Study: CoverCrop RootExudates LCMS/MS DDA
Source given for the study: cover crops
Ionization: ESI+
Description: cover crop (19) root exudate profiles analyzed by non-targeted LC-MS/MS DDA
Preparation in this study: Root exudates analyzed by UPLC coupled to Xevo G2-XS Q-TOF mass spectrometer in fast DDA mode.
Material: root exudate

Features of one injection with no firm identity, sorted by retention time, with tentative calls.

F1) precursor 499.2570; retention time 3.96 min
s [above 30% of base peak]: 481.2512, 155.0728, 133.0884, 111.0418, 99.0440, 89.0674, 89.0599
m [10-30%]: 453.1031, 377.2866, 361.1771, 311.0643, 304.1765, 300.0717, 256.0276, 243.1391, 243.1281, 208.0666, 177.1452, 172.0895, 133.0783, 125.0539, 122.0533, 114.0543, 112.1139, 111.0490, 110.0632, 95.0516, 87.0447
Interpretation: Ion formula probably C22H43O10S+.

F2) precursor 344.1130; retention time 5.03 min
s [above 30% of base peak]: 207.0681, 175.0392 [C10H7O3+], 147.0451 [C9H7O2+]
m [10-30%]: 149.0245 [C8H5O3+], 121.0650 [C8H9O+], 119.0506 [C8H7O+]
w [below 10%]: 327.1436, 287.1516, 263.1421, 258.1923, 243.1165, 211.1109, 208.0733, 198.1129, 180.0660, 178.0863, 176.0491, 174.1396, 171.0039, 169.9018, 162.0303, 149.1026, 130.9609, 129.9890, 127.0732, 103.0557, 91.0571, 77.0375
Interpretation: C18H18NO6+; most likely C18H17NO6 as [M+H]+. No structure assigned.
Possible structures for C18H17NO6 [M+H]+ (probability): Avenanthramide 1s, COc1cc(C=CC(=O)Nc2ccccc2C(=O)O)cc(OC)c1O (0.10); COc1cc(C=CC(=O)NOC(=O)c2ccccc2)cc(OC)c1O (0.04); other (0.86)

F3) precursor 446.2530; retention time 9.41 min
s [above 30% of base peak]: 305.1833, 277.1801 [C17H25O3+], 231.1394 [C15H19O2+]
m [10-30%]: 309.2038 [C18H29O4+], 305.1683, 292.1652, 291.1579 [C17H23O4+], 278.1917 [C20H24N+], 277.1944 [C21H25+], 263.1658 [C16H23O3+], 245.1389 [C12H21O5+], 145.1164
w [below 10%]: 410.4026, 406.1450, 369.1482, 340.3755, 338.1973 [C18H28NO5+], 329.1477, 309.2172, 306.1721, 305.1509, 291.1742, 256.1383, 241.1238 [C16H17O2+], 213.1257 [C15H17O+], 203.1534, 203.1422 [C14H19O+], 153.0965
Interpretation: Ion formula probably C25H36NO6+.

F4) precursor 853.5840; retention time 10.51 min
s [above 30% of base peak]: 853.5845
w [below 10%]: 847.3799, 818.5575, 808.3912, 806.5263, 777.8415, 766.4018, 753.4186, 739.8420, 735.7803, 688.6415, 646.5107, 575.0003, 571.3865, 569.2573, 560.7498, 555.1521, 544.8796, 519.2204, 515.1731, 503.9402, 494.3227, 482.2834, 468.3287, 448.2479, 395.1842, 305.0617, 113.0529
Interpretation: Ion formula probably C42H86NaO15+. Another ion of the same compound would help confirm this.

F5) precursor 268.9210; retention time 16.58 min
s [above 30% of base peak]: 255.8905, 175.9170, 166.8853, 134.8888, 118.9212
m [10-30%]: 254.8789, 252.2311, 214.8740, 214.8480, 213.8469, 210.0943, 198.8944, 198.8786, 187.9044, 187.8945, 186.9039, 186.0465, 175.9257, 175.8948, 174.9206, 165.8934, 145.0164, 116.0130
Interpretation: Reads as inorganic or metal-containing ion.

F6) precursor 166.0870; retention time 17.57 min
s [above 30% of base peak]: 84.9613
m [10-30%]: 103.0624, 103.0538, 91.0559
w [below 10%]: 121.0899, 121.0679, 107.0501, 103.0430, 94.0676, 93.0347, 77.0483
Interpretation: Ion formula C9H12NO2+; adduct and structure open. Some main peaks are unassigned, so the spectrum may be mixed.
